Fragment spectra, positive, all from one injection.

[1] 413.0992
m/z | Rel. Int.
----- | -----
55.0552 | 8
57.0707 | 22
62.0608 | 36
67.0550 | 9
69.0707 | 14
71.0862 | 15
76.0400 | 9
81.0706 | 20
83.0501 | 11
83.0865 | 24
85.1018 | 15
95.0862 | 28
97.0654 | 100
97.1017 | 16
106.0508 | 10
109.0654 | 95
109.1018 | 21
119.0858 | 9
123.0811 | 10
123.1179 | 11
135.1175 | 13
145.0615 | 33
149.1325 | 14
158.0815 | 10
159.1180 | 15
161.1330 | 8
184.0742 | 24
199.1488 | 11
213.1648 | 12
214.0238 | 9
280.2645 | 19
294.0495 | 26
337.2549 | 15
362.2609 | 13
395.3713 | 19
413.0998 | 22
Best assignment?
By mass alone: 161.1330 C12H17+, 159.1180 C12H15+, 158.0815 C7H12NO3+, 145.0615 C5H9N2O3+, 135.1175 C10H15+, 123.1179 C9H15+, 123.0811 C8H11O+, 119.0858 C9H11+, 109.1018 C8H13+, 109.0654 C7H9O+, 106.0508 C3H8NO3+, 97.1017 C7H13+, 97.0654 C6H9O+, 95.0862 C7H11+, 85.1018 C6H13+, 83.0865 C6H11+, 83.0501 C5H7O+, 81.0706 C6H9+, 76.0400 C2H6NO2+, 71.0862 C5H11+, 69.0707 C5H9+, 67.0550 C5H7+, 62.0608 C2H8NO+, 57.0707 C4H9+. Elutes at 789 s.

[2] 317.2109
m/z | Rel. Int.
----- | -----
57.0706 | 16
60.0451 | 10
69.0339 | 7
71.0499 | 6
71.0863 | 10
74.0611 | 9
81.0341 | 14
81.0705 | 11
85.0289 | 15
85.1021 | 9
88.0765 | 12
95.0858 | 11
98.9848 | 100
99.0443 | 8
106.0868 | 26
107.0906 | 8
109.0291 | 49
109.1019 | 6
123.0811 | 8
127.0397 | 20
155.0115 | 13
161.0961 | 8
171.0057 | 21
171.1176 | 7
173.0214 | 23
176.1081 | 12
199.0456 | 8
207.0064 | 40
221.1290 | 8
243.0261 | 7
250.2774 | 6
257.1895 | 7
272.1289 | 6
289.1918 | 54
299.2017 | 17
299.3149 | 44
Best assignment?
Ion C20H29O3+, likely [M+H]+ of C20H28O3; structure open. Elutes at 789 s.

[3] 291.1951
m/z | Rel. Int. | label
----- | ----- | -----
57.0707 | 10 | C4H9+
67.0549 | 11 | C5H7+
69.0706 | 13 | C5H9+
79.0552 | 5 | C6H7+
81.0706 | 23 | C6H9+
83.0864 | 8 | C6H11+
93.0704 | 9 | C7H9+
95.0865 | 25 | C7H11+
97.0653 | 6 | C6H9O+
97.1013 | 6 | C7H13+
107.0861 | 13 | C8H11+
109.1016 | 17 | C8H13+
111.0810 | 10 | C7H11O+
121.1013 | 14 | C9H13+
123.1172 | 15 | C9H15+
125.0963 | 6 | C8H13O+
133.1014 | 6 | C10H13+
135.1171 | 10 | C10H15+
137.1327 | 10 | C10H17+
147.1171 | 10 | C11H15+
149.1327 | 13 | C11H17+
151.0746 | 5 | 
161.0968 | 5 | C11H13O+
163.0756 | 9 | C10H11O2+
163.1492 | 7 | C12H19+
166.0867 | 5 | 
186.0561 | 7 | 
209.1308 | 7 | 
214.0876 | 13 | 
245.1930 | 7 | 
246.0920 | 100 | 
250.1447 | 6 | 
256.0975 | 8 | 
273.1858 | 16 | C18H25O2+ loss of H2O
274.0851 | 34 | 
291.1971 | 43 | C18H27O3+ precursor
Annotation?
Ion formula C18H27O3+; adduct and structure open. Confidence 0.97. Elutes at 789 s.

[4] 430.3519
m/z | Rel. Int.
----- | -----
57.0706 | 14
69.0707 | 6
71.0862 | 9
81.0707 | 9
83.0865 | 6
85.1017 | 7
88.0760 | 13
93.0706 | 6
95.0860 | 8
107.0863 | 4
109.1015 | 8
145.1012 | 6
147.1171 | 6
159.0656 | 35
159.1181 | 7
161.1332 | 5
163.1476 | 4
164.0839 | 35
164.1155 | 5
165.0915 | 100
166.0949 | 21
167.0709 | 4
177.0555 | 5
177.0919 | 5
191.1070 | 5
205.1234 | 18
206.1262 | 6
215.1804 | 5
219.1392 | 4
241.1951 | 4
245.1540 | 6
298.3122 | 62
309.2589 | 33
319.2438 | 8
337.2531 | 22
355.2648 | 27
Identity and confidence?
Losses from the precursor: C5H8O4 to 298.3122. Candidate ion formulas, none certain: C24H48NO5+ 0.59. If C24H48NO5+: main product ions: 298.3122 C19H40NO+, 219.1392 C14H19O2+, 215.1804 C16H23+, 205.1234 C13H17O2+, 191.1070 C12H15O2+, 177.0919 C11H13O2+, 167.0709 C9H11O3+, 165.0915 C10H13O2+, 161.1332 C12H17+, 159.1181 C12H15+, 159.0656 C7H11O4+, 147.1171 C11H15+, 145.1012 C11H13+, 109.1015 C8H13+, 107.0863 C8H11+, 95.0860 C7H11+, 93.0706 C7H9+, 85.1017 C6H13+, 83.0865 C6H11+, 81.0707 C6H9+, 71.0862 C5H11+, 69.0707 C5H9+, 57.0706 C4H9+. Elutes at 788 s.

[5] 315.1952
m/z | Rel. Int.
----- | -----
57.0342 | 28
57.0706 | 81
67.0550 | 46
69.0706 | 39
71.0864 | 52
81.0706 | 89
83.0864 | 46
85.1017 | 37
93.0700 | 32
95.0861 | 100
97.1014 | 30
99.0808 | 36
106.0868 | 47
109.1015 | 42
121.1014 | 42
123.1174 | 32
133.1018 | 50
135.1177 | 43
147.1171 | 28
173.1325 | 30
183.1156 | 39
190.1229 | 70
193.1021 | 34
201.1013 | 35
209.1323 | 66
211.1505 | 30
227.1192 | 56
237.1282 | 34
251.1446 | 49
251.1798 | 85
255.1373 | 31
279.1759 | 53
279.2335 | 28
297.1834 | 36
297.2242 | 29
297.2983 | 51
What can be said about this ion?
Losses from the precursor: 2 H2O to 279.1759, CH2O2 + H2O to 251.1798. By mass alone: 147.1171 C11H15+, 135.1177 C10H15+, 133.1018 C10H13+, 123.1174 C9H15+, 121.1014 C9H13+, 109.1015 C8H13+, 106.0868 C4H12NO2+, 99.0808 C6H11O+, 97.1014 C7H13+, 95.0861 C7H11+, 93.0700 C7H9+, 85.1017 C6H13+, 83.0864 C6H11+, 81.0706 C6H9+, 71.0864 C5H11+, 69.0706 C5H9+, 67.0550 C5H7+, 57.0706 C4H9+, 57.0342 C3H5O+. Elutes at 788 s.

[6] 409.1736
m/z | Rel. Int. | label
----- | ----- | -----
57.0706 | 3 | C4H9+
67.0549 | 3 | C5H7+
69.0706 | 5 | C5H9+
71.0860 | 2 | C5H11+
81.0707 | 7 | C6H9+
83.0861 | 3 | C6H11+
84.0815 | 12 | C5H10N+
93.0699 | 2 | C7H9+
95.0862 | 9 | C7H11+
107.0862 | 3 | C8H11+
109.1018 | 8 | C8H13+
109.9044 | 1 | 
121.1017 | 4 | C9H13+
123.1169 | 3 | C9H15+
133.1008 | 1 | C10H13+
135.1170 | 5 | C10H15+
137.1328 | 4 | C10H17+
147.1171 | 3 | C11H15+
149.1329 | 6 | C11H17+
161.1329 | 2 | C12H17+
163.1485 | 3 | C12H19+
175.1491 | 2 | C13H19+
177.1651 | 2 | C13H21+
189.1640 | 3 | C14H21+
191.1798 | 4 | C14H23+
203.1792 | 3 | 
217.1948 | 3 | 
229.1959 | 2 | C17H25+
231.2113 | 2 | 
265.0081 | 1 | 
287.2091 | 1 | 
297.3510 | 1 | 
314.7097 | 1 | 
349.2262 | 2 | 
349.2721 | 29 | 
409.1762 | 100 | C21H26N2NaO5+ precursor
Annotation?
Best ion formula, uncertain: C21H26N2NaO5+. Another ion of the same compound would help confirm this. Confidence 0.73. Elutes at 789 s.

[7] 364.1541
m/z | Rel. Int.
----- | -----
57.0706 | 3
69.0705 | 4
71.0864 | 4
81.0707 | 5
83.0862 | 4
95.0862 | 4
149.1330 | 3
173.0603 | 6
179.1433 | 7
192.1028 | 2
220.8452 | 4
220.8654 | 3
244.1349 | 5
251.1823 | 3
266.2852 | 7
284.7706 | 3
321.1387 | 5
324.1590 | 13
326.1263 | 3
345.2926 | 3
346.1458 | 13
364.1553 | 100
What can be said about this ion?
Losses from the precursor: H2O to 346.1458. By mass alone: 149.1330 C11H17+, 95.0862 C7H11+, 83.0862 C6H11+, 81.0707 C6H9+, 71.0864 C5H11+, 69.0705 C5H9+, 57.0706 C4H9+. Elutes at 788 s.

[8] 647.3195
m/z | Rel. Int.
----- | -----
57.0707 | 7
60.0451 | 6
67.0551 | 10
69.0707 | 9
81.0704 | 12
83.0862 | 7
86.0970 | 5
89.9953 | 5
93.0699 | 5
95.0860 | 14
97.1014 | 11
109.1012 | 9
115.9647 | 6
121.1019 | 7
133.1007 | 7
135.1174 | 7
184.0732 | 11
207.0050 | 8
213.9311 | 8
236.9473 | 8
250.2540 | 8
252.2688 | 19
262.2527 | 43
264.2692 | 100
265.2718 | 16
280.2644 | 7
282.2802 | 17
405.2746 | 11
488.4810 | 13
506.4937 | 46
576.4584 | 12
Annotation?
By mass alone: 135.1174 C10H15+, 121.1019 C9H13+, 109.1012 C8H13+, 97.1014 C7H13+, 95.0860 C7H11+, 93.0699 C7H9+, 83.0862 C6H11+, 81.0704 C6H9+, 69.0707 C5H9+, 60.0451 C2H6NO+, 57.0707 C4H9+. Elutes at 789 s.

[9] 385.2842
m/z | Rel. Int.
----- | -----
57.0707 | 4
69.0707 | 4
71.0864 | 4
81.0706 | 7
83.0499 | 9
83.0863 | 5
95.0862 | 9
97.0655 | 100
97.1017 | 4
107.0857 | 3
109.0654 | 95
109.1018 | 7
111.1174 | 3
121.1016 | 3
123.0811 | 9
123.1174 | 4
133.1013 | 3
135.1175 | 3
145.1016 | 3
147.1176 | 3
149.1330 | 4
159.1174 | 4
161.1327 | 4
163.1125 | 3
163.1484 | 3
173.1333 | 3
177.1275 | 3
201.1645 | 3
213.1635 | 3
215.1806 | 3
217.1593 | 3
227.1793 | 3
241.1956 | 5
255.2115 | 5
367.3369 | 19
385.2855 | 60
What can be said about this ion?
By mass alone: 123.0811 C8H11O+, 109.1018 C8H13+, 109.0654 C7H9O+, 97.0655 C6H9O+, 95.0862 C7H11+, 83.0863 C6H11+, 83.0499 C5H7O+, 81.0706 C6H9+. Elutes at 788 s.

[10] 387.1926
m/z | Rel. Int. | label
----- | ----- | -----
55.0549 | 1 | 
57.0707 | 6 | C4H9+
71.0500 | 4 | C4H7O+
81.0706 | 2 | 
83.0499 | 13 | C5H7O+
95.0858 | 3 | 
97.0655 | 12 | C6H9O+
98.0687 | 5 | 
101.0605 | 6 | C5H9O2+
105.0707 | 1 | 
109.0653 | 10 | C7H9O+
109.1011 | 1 | 
110.0686 | 5 | 
119.0858 | 1 | 
147.1180 | 1 | 
175.0161 | 30 | 
227.0481 | 3 | 
231.0788 | 12 | 
242.1546 | 6 | C16H20NO+
275.0685 | 19 | C13H11N2O5+
331.1313 | 100 | C17H19N2O5+ loss of C4H8
332.1339 | 4 | 
346.1403 | 1 | 
368.3403 | 2 | 
369.3432 | 1 | 
387.1943 | 3 | C21H27N2O5+ precursor
Best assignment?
Best ion formula, uncertain: C21H27N2O5+. Confidence 0.75. Elutes at 788 s.

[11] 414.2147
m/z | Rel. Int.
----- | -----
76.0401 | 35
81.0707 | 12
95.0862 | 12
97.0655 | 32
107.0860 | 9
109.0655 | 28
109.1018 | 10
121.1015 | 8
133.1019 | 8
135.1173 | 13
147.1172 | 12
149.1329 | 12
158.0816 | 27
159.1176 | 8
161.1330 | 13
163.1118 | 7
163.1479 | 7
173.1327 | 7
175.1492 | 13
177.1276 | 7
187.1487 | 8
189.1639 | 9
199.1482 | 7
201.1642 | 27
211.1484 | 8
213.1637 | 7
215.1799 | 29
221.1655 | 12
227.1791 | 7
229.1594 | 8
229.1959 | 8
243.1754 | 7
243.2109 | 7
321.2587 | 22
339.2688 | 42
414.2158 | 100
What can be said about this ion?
By mass alone: 173.1327 C13H17+, 161.1330 C12H17+, 159.1176 C12H15+, 158.0816 C7H12NO3+, 149.1329 C11H17+, 147.1172 C11H15+, 135.1173 C10H15+, 133.1019 C10H13+, 121.1015 C9H13+, 109.1018 C8H13+, 109.0655 C7H9O+, 107.0860 C8H11+, 97.0655 C6H9O+, 95.0862 C7H11+, 81.0707 C6H9+, 76.0401 C2H6NO2+. Elutes at 789 s.

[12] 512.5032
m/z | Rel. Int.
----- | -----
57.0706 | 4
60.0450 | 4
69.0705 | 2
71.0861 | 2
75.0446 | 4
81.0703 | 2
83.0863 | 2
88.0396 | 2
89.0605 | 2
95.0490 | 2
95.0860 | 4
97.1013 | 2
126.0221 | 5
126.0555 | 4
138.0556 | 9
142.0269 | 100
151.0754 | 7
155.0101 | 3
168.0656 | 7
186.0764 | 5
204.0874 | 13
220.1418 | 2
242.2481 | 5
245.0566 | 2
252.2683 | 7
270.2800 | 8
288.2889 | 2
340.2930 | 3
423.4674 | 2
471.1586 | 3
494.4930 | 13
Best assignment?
Ion formula C32H66NO3+; adduct and structure open. Much of the strong signal is not assigned to this ion. Elutes at 788 s.

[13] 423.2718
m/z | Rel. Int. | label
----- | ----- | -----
57.0706 | 2 | C4H9+
69.0706 | 2 | C5H9+
81.0706 | 4 | C6H9+
83.0863 | 2 | C6H11+
93.0707 | 2 | C7H9+
95.0861 | 5 | C7H11+
98.9848 | 3 | 
107.0860 | 4 | C8H11+
109.1018 | 3 | C8H13+
121.1020 | 2 | C9H13+
123.1170 | 2 | C9H15+
135.1184 | 2 | C10H15+
147.1171 | 2 | C11H15+
149.1336 | 3 | C11H17+
155.0103 | 3 | 
163.1499 | 2 | C12H19+
165.0914 | 3 | C10H13O2+
177.1638 | 2 | C13H21+
184.0740 | 3 | C9H12O4+•
203.1816 | 2 | 
306.1393 | 2 | 
335.1999 | 2 | 
343.1069 | 1 | 
363.2517 | 13 | C20H36NaO4+ loss of C2H4O2
377.2644 | 5 | 
378.2668 | 23 | 
405.2619 | 3 | C22H38NaO5+ loss of H2O
423.2742 | 100 | C22H40NaO6+ precursor
Annotation?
Best ion formula, uncertain: C22H40NaO6+. Confidence 0.57. Elutes at 788 s.

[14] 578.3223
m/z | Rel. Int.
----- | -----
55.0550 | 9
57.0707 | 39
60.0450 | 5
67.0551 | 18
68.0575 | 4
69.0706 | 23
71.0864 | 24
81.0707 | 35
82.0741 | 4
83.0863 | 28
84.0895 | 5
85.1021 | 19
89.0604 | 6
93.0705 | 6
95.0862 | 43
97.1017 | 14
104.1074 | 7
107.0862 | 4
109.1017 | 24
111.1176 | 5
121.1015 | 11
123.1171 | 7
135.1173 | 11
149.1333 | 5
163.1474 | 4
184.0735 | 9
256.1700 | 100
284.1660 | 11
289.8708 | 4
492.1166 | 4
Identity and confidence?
By mass alone: 149.1333 C11H17+, 135.1173 C10H15+, 123.1171 C9H15+, 121.1015 C9H13+, 111.1176 C8H15+, 109.1017 C8H13+, 104.1074 C5H14NO+, 97.1017 C7H13+, 95.0862 C7H11+, 93.0705 C7H9+, 89.0604 C4H9O2+, 85.1021 C6H13+, 83.0863 C6H11+, 81.0707 C6H9+, 71.0864 C5H11+, 69.0706 C5H9+, 67.0551 C5H7+, 55.0550 C4H7+. Elutes at 789 s.

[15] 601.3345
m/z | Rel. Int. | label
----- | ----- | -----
55.0552 | 21 | C4H7+
57.0708 | 18 | C4H9+
67.0550 | 71 | C5H7+
68.0585 | 8 | 
69.0706 | 26 | C5H9+
71.0863 | 19 | C5H11+
79.0549 | 17 | C6H7+
81.0707 | 89 | C6H9+
82.0737 | 14 | 
83.0862 | 34 | C6H11+
85.1019 | 9 | C6H13+
91.0552 | 8 | C7H7+
93.0705 | 21 | C7H9+
95.0862 | 85 | C7H11+
96.0895 | 12 | 
97.1017 | 18 | C7H13+
98.9847 | 13 | H4O4P+
107.0863 | 18 | C8H11+
109.1015 | 43 | C8H13+
119.0861 | 12 | C9H11+
121.1012 | 24 | C9H13+
123.1174 | 26 | C9H15+
133.1019 | 14 | C10H13+
135.1173 | 20 | C10H15+
137.1330 | 12 | C10H17+
147.1172 | 8 | C11H15+
149.1331 | 9 | C11H17+
155.0110 | 21 | C3H8O5P+
161.1332 | 10 | C12H17+
221.1543 | 16 | C14H21O2+
262.2536 | 26 | 
264.2698 | 12 | 
306.1594 | 7 | 
341.3058 | 100 | C21H41O3+
438.2454 | 9 | 
560.4998 | 12 | 
What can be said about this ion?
Probably LPI 18:0, C27H53O12P, as [M+H]+. Confidence 0.88. Elutes at 789 s.

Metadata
Source given for the study: cereal vinegar sediment (food)
Instrument: Q Exactive HF-X
Material: cereal vinegar sediment
Method: positive mode, HSS T3, Q Exactive HF-X
Extract: 80% methanol
Dataset: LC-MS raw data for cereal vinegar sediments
